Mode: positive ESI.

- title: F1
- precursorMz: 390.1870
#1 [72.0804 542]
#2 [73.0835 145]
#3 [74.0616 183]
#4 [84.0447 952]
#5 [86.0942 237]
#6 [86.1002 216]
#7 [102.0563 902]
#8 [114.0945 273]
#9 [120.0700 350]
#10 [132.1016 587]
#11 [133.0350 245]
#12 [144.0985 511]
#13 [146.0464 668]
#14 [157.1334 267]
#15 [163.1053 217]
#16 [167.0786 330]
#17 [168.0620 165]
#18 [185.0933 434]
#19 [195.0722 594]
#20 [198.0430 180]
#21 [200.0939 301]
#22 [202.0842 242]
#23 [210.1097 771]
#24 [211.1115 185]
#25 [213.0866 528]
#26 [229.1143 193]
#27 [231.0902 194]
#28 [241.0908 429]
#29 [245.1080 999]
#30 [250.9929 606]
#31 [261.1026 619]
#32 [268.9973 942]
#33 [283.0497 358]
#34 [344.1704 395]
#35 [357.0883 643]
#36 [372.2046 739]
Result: By mass alone: 102.0563 C4H8NO2+, 84.0447 C4H6NO+, 72.0804 C4H10N+. No formula scored well. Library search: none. Eluted at 3.3 min.

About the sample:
Source given for the study: vinegar
Acquired on: Agilent 5977B,  TripleTOF5600
Sample: material: commercial vinegar
Dataset: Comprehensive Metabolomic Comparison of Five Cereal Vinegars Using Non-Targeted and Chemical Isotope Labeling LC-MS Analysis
